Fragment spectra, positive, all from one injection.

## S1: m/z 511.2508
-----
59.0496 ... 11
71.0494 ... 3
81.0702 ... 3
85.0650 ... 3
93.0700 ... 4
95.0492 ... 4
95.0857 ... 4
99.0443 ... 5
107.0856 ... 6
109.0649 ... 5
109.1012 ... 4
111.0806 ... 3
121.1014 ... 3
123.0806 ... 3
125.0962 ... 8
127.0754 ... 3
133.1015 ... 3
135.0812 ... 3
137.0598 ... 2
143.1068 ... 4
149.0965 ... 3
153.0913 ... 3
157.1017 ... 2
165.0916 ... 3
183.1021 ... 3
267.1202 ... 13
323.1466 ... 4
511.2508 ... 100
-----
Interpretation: Ion formula probably C24H40NaO10+. tR 241 s.
Peak assignments: 59.0496 C3H7O+ | 71.0494 C4H7O+ | 81.0702 C6H9+ | 85.0650 C5H9O+ | 93.0700 C7H9+ | 95.0492 C6H7O+ | 95.0857 C7H11+ | 99.0443 C5H7O2+ | 107.0856 C8H11+ | 109.0649 C7H9O+ | 109.1012 C8H13+ | 111.0806 C7H11O+ | 127.0754 C7H11O2+ | 137.0598 C8H9O2+ | 143.1068 C8H15O2+ | 153.0913 C9H13O2+ | 157.1017 C12H13+ | 165.0916 C10H13O2+ | 183.1021 C10H15O3+ | 267.1202 C12H20NaO5+ | 323.1466 C15H24NaO6+ | 511.2508 C24H40NaO10+ precursor

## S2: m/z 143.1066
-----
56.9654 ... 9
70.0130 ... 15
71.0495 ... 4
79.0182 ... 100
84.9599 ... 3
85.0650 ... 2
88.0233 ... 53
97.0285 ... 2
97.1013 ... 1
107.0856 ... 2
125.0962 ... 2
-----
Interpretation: Ion formula probably C8H15O2+. Another ion of the same compound would help confirm this. Some main peaks are unassigned, so the spectrum may be mixed. tR 246 s.

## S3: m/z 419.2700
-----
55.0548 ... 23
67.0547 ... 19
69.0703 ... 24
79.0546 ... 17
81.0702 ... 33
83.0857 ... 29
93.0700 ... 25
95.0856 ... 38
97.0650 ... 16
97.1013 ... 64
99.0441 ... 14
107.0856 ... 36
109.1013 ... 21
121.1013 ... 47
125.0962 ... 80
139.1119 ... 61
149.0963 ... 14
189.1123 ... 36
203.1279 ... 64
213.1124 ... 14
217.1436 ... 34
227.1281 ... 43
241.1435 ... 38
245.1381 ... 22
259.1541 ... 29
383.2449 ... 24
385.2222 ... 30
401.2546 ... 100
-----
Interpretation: Fragments with one fitting formula: 109.1013 C8H13+, 107.0856 C8H11+, 97.1013 C7H13+, 95.0856 C7H11+, 93.0700 C7H9+, 83.0857 C6H11+, 81.0702 C6H9+, 79.0546 C6H7+, 69.0703 C5H9+, 67.0547 C5H7+, 55.0548 C4H7+. tR 244 s.

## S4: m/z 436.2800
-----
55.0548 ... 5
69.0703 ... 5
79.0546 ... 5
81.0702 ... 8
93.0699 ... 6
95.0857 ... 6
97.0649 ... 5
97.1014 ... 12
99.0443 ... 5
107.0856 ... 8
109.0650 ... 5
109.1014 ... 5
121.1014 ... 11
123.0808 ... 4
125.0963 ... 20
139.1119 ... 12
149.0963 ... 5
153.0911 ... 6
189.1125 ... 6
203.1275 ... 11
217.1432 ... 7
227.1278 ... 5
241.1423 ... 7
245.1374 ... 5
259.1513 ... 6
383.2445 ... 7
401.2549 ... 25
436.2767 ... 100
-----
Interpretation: Fragments with one fitting formula: 109.1014 C8H13+, 107.0856 C8H11+, 97.1014 C7H13+, 95.0857 C7H11+, 93.0699 C7H9+, 81.0702 C6H9+, 79.0546 C6H7+, 69.0703 C5H9+, 55.0548 C4H7+. tR 243 s.

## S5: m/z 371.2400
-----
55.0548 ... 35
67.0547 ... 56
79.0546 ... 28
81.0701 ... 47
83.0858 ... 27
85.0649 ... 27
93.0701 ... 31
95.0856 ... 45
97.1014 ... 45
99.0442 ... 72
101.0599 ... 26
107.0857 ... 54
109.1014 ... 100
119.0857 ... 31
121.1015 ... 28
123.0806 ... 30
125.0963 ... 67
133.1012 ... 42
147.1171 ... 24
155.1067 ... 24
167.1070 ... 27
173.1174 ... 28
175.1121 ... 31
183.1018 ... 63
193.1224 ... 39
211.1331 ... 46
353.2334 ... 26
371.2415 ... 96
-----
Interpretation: Fragments with one fitting formula: 147.1171 C11H15+, 119.0857 C9H11+, 109.1014 C8H13+, 107.0857 C8H11+, 97.1014 C7H13+, 95.0856 C7H11+, 93.0701 C7H9+, 83.0858 C6H11+, 81.0701 C6H9+, 79.0546 C6H7+, 67.0547 C5H7+, 55.0548 C4H7+. tR 243 s.

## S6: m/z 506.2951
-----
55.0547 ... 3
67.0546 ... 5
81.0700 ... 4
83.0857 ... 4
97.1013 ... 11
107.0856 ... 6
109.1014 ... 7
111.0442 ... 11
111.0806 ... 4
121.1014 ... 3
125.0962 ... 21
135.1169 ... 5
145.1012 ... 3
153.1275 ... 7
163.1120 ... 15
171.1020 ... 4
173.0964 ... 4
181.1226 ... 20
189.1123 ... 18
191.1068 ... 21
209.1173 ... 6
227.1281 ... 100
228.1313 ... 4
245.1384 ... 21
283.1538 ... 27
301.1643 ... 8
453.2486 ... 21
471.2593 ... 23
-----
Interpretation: C24H44NO10+; most likely C24H40O10 as [M+NH4]+. No structure assigned. tR 245 s.
Peak assignments: 67.0546 C5H7+ | 97.1013 C7H13+ | 107.0856 C8H11+ | 109.1014 C8H13+ | 111.0442 C6H7O2+ | 135.1169 C10H15+ | 153.1275 C10H17O+ | 163.1120 C11H15O+ | 171.1020 C9H15O3+ | 181.1226 C11H17O2+ | 189.1123 C9H17O4+ | 191.1068 C12H15O2+ | 209.1173 C12H17O3+ | 227.1281 C12H19O4+ | 245.1384 C12H21O5+ | 283.1538 C15H23O5+ | 301.1643 C15H25O6+ | 453.2486 C24H37O8+ (loss of 2 H2O + NH3) | 471.2593 C24H39O9+ (loss of H2O + NH3)

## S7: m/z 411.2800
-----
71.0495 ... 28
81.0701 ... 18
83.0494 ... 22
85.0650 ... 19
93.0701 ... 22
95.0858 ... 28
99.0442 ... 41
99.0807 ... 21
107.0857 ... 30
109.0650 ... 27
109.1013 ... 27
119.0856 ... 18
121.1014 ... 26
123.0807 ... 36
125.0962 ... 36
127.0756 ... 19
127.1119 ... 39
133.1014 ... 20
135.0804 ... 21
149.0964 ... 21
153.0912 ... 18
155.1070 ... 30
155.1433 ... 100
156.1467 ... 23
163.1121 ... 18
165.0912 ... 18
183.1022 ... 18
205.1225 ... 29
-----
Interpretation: Fragments with one fitting formula: 155.1070 C9H15O2+, 119.0856 C9H11+, 109.1013 C8H13+, 107.0857 C8H11+, 95.0858 C7H11+, 93.0701 C7H9+, 81.0701 C6H9+, 71.0495 C4H7O+. tR 243 s.

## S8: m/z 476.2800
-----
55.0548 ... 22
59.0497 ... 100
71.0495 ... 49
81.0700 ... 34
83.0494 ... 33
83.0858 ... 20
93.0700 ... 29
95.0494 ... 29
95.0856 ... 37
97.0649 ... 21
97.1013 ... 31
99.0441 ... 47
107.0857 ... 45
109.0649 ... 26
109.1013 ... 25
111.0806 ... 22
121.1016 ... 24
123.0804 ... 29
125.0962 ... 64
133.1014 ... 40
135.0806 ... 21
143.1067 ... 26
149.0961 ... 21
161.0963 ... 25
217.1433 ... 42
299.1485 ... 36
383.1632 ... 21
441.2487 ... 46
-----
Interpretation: Tentative formulas, best first: C27H42NO4S+ (100% of fragment height). Fragments with one fitting formula: 109.1013 C8H13+, 107.0857 C8H11+, 97.1013 C7H13+, 95.0856 C7H11+, 93.0700 C7H9+, 83.0858 C6H11+, 83.0494 C5H7O+, 81.0700 C6H9+, 71.0495 C4H7O+, 59.0497 C3H7O+, 55.0548 C4H7+. tR 242 s.

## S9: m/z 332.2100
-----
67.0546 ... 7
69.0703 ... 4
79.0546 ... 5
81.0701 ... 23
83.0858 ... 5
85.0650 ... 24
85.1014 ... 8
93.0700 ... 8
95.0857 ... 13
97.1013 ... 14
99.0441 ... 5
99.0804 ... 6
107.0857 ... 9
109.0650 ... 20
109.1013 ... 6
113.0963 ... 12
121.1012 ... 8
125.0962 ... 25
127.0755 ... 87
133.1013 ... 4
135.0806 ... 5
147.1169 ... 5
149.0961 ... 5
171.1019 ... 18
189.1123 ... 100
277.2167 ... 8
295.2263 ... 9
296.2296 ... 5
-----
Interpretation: Fragments with one fitting formula: 109.1013 C8H13+, 107.0857 C8H11+, 97.1013 C7H13+, 95.0857 C7H11+, 93.0700 C7H9+, 85.1014 C6H13+, 81.0701 C6H9+, 67.0546 C5H7+. tR 243 s.

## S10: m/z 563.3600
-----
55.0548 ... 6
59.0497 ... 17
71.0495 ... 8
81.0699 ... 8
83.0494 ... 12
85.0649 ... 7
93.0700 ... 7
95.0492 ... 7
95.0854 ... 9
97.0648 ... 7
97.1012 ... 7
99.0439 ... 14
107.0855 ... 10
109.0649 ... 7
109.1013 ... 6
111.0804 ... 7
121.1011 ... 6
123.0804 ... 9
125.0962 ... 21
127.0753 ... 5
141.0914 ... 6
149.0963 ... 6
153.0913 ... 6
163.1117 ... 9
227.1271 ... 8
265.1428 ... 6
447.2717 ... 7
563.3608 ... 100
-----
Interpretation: Tentative formulas, best first: C32H51O8+ (96% of fragment height). Fragments with one fitting formula: 141.0914 C8H13O2+, 109.1013 C8H13+, 107.0855 C8H11+, 97.1012 C7H13+, 95.0854 C7H11+, 93.0700 C7H9+, 83.0494 C5H7O+, 81.0699 C6H9+, 71.0495 C4H7O+, 59.0497 C3H7O+, 55.0548 C4H7+. tR 239 s.

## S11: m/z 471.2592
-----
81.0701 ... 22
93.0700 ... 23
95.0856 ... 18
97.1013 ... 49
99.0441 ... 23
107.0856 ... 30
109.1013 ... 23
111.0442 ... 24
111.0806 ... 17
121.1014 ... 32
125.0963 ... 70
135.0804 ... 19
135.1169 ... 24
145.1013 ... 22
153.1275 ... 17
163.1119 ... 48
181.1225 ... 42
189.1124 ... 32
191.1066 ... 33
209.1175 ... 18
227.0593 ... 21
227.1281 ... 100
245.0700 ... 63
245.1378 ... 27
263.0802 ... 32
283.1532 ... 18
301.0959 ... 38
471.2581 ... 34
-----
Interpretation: Ion formula probably C24H39O9+. tR 242 s.
Peak assignments: 81.0701 C6H9+ | 93.0700 C7H9+ | 95.0856 C7H11+ | 97.1013 C7H13+ | 99.0441 C5H7O2+ | 107.0856 C8H11+ | 109.1013 C8H13+ | 111.0442 C6H7O2+ | 111.0806 C7H11O+ | 135.1169 C10H15+ | 145.1013 C11H13+ | 153.1275 C10H17O+ | 163.1119 C11H15O+ | 181.1225 C11H17O2+ | 189.1124 C9H17O4+ | 191.1066 C12H15O2+ | 209.1175 C12H17O3+ | 227.1281 C12H19O4+ | 245.1378 C12H21O5+ | 283.1532 C15H23O5+ | 471.2581 C24H39O9+ precursor

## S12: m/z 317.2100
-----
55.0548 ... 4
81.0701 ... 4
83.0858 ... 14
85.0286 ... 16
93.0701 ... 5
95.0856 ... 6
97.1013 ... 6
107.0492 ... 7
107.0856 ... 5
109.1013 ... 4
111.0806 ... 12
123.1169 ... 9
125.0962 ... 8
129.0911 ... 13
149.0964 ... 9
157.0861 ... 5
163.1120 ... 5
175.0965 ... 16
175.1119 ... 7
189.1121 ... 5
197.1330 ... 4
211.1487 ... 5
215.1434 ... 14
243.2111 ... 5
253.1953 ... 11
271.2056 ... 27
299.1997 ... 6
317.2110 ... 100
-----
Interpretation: Ion formula probably C20H29O3+. tR 247 s.
Peak assignments: 55.0548 C4H7+ | 81.0701 C6H9+ | 83.0858 C6H11+ | 85.0286 C4H5O2+ | 93.0701 C7H9+ | 95.0856 C7H11+ | 97.1013 C7H13+ | 107.0492 C7H7O+ | 107.0856 C8H11+ | 109.1013 C8H13+ | 111.0806 C7H11O+ | 123.1169 C9H15+ | 129.0911 C7H13O2+ | 157.0861 C8H13O3+ | 163.1120 C11H15O+ | 175.1119 C12H15O+ | 197.1330 C15H17+ | 211.1487 C16H19+ | 215.1434 C15H19O+ | 243.2111 C18H27+ (loss of C2H2O3) | 253.1953 C19H25+ (loss of CH2O2 + H2O) | 271.2056 C19H27O+ (loss of CH2O2) | 299.1997 C20H27O2+ (loss of H2O) | 317.2110 C20H29O3+ precursor

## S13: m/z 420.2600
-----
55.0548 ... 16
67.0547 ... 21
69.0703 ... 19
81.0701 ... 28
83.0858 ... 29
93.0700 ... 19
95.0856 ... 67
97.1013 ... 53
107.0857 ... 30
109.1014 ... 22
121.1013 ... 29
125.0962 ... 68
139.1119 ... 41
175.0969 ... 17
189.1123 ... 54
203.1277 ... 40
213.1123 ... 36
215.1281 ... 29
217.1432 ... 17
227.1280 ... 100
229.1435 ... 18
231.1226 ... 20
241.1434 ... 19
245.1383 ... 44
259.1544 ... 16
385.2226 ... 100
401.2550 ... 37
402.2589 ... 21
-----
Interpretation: Ion formula probably C20H38NO8+. tR 244 s.
Peak assignments: 55.0548 C4H7+ | 67.0547 C5H7+ | 69.0703 C5H9+ | 81.0701 C6H9+ | 83.0858 C6H11+ | 93.0700 C7H9+ | 95.0856 C7H11+ | 97.1013 C7H13+ | 107.0857 C8H11+ | 109.1014 C8H13+ | 139.1119 C9H15O+ | 175.0969 C8H15O4+ | 189.1123 C9H17O4+ | 203.1277 C10H19O4+ | 213.1123 C11H17O4+ | 215.1281 C11H19O4+ | 217.1432 C11H21O4+ | 227.1280 C12H19O4+ | 229.1435 C12H21O4+ | 231.1226 C11H19O5+ | 241.1434 C13H21O4+ | 245.1383 C12H21O5+ | 259.1544 C13H23O5+ | 385.2226 C20H33O7+ (loss of H2O + NH3)

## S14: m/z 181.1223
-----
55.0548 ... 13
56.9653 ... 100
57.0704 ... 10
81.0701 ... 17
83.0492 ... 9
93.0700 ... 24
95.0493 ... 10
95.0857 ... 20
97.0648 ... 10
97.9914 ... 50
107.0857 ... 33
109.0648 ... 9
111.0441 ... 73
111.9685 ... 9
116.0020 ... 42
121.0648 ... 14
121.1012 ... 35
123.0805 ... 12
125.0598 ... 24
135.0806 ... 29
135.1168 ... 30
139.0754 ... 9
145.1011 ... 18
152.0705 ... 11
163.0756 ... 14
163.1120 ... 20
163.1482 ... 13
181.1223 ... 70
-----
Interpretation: The ion is C11H17O2+. A better scan would help confirm this. tR 242 s.
Peak assignments: 55.0548 C4H7+ | 57.0704 C4H9+ | 81.0701 C6H9+ | 83.0492 C5H7O+ (loss of C6H10O) | 93.0700 C7H9+ (loss of C4H8O2) | 95.0493 C6H7O+ (loss of C5H10O) | 95.0857 C7H11+ (loss of C4H6O2) | 97.0648 C6H9O+ (loss of C5H8O) | 107.0857 C8H11+ (loss of C3H6O2) | 109.0648 C7H9O+ (loss of C4H8O) | 111.0441 C6H7O2+ (loss of C5H10) | 121.0648 C8H9O+ (loss of C3H8O) | 125.0598 C7H9O2+ (loss of C4H8) | 135.1168 C10H15+ (loss of CH2O2) | 139.0754 C8H11O2+ (loss of C3H6) | 145.1011 C11H13+ (loss of 2 H2O) | 163.1120 C11H15O+ (loss of H2O) | 181.1223 C11H17O2+ precursor

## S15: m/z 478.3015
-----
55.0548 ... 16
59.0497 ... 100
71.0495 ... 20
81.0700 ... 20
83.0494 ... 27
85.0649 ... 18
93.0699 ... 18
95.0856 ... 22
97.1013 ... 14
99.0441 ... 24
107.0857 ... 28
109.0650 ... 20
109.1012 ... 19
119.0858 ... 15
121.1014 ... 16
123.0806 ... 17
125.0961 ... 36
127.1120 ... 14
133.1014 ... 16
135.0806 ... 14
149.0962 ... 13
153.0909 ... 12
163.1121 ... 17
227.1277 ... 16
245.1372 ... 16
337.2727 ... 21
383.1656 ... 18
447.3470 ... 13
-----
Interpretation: C23H44NO9+; most likely C23H40O9 as [M+NH4]+. No structure assigned. tR 240 s.
Peak assignments: 55.0548 C4H7+ | 59.0497 C3H7O+ | 71.0495 C4H7O+ | 81.0700 C6H9+ | 83.0494 C5H7O+ | 85.0649 C5H9O+ | 93.0699 C7H9+ | 95.0856 C7H11+ | 97.1013 C7H13+ | 99.0441 C5H7O2+ | 107.0857 C8H11+ | 109.0650 C7H9O+ | 109.1012 C8H13+ | 119.0858 C9H11+ | 127.1120 C8H15O+ | 153.0909 C9H13O2+ | 163.1121 C11H15O+ | 227.1277 C12H19O4+ | 245.1372 C12H21O5+ | 337.2727 C21H37O3+

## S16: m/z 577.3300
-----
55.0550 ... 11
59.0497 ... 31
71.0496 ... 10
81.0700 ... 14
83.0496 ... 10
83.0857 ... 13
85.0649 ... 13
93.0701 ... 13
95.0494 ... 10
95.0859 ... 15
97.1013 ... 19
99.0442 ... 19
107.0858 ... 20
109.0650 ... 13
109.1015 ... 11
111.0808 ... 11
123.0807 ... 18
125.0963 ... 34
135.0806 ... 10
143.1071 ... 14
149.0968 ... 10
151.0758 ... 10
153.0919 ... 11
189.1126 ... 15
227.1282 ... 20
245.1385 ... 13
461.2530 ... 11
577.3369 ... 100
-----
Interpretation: Tentative formulas, best first: C39H45O4+ (96% of fragment height). Fragments with one fitting formula: 153.0919 C9H13O2+, 143.1071 C8H15O2+, 111.0808 C7H11O+, 109.1015 C8H13+, 107.0858 C8H11+, 97.1013 C7H13+, 95.0859 C7H11+, 95.0494 C6H7O+, 93.0701 C7H9+, 83.0857 C6H11+, 83.0496 C5H7O+, 81.0700 C6H9+, 71.0496 C4H7O+, 59.0497 C3H7O+, 55.0550 C4H7+. tR 246 s.

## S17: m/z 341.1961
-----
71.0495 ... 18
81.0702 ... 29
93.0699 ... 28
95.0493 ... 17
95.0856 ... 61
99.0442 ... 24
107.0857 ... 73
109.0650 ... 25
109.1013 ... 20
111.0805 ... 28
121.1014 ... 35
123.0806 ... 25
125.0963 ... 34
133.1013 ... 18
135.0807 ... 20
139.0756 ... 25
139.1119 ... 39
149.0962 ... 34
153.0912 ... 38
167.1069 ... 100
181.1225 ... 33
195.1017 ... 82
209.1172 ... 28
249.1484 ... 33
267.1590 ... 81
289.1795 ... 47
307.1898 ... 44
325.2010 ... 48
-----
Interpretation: Ion formula probably C18H29O6+. tR 241 s.
Peak assignments: 71.0495 C4H7O+ | 81.0702 C6H9+ | 93.0699 C7H9+ | 95.0493 C6H7O+ | 95.0856 C7H11+ | 99.0442 C5H7O2+ | 107.0857 C8H11+ | 109.0650 C7H9O+ | 109.1013 C8H13+ | 111.0805 C7H11O+ | 139.0756 C8H11O2+ | 139.1119 C9H15O+ | 153.0912 C9H13O2+ | 167.1069 C10H15O2+ | 181.1225 C11H17O2+ | 195.1017 C11H15O3+ | 209.1172 C12H17O3+ | 249.1484 C15H21O3+ (loss of C3H8O3) | 267.1590 C15H23O4+ (loss of C3H6O2)

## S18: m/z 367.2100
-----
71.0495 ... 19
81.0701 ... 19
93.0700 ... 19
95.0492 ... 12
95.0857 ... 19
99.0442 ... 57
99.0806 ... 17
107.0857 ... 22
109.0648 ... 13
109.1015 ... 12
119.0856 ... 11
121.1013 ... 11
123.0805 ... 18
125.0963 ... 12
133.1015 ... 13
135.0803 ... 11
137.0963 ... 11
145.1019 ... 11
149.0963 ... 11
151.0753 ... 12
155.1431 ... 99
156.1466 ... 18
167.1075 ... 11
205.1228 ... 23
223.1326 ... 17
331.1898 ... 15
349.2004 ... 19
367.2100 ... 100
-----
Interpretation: Ion formula probably C20H31O6+. A better scan would help confirm this. tR 242 s.
Peak assignments: 71.0495 C4H7O+ | 81.0701 C6H9+ | 93.0700 C7H9+ | 95.0492 C6H7O+ | 95.0857 C7H11+ | 99.0442 C5H7O2+ | 99.0806 C6H11O+ | 107.0857 C8H11+ | 109.0648 C7H9O+ | 109.1015 C8H13+ | 119.0856 C9H11+ | 137.0963 C9H13O+ | 145.1019 C11H13+ | 151.0753 C9H11O2+ | 155.1431 C10H19O+ | 167.1075 C10H15O2+ | 205.1228 C13H17O2+ | 223.1326 C13H19O3+ | 331.1898 C20H27O4+ (loss of 2 H2O) | 349.2004 C20H29O5+ (loss of H2O) | 367.2100 C20H31O6+ precursor

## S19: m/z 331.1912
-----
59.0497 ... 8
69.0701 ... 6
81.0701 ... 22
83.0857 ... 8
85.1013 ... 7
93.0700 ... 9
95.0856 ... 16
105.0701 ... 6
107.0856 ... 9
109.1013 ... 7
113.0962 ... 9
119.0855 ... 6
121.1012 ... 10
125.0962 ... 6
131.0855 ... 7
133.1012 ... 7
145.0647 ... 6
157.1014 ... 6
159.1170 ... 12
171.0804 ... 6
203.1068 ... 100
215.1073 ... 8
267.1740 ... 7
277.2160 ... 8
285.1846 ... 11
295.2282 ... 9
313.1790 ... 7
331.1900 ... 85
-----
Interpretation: [M+H]+ of C20H26O4; best candidate, uncertain: 15-Hydroxy-7-oxodehydroabietic acid, CC(C)(O)c1ccc2c(c1)C(=O)CC1C(C)(C(=O)O)CCCC21C. Likely class: Prenol lipids. tR 240 s.
Candidates for C20H26O4 [M+H]+, with the chance of each: 15-Hydroxy-7-oxodehydroabietic acid, CC(C)(O)c1ccc2c(c1)C(=O)CC1C(C)(C(=O)O)CCCC21C: 0.57 | other: 0.43
Peak assignments: 59.0497 C3H7O+ | 69.0701 C5H9+ | 81.0701 C6H9+ | 83.0857 C6H11+ | 85.1013 C6H13+ | 93.0700 C7H9+ | 95.0856 C7H11+ | 105.0701 C8H9+ | 107.0856 C8H11+ | 109.1013 C8H13+ | 113.0962 C7H13O+ | 119.0855 C9H11+ | 131.0855 C10H11+ | 145.0647 C10H9O+ | 157.1014 C12H13+ | 159.1170 C12H15+ | 171.0804 C12H11O+ | 203.1068 C13H15O2+ | 215.1073 C14H15O2+ | 267.1740 C19H23O+ (loss of CH2O2 + H2O) | 285.1846 C19H25O2+ (loss of CH2O2) | 313.1790 C20H25O3+ (loss of H2O) | 331.1900 C20H27O4+ precursor

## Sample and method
Species: Homo sapiens
MS platform: Q Exactive
Extract: ethanol-water (9:1)
Method: C18 positive ESI, Q Exactive
Clinical group: healthy
Material: nasal cavity
Study: Amerindians UrbanizationGradient
Repository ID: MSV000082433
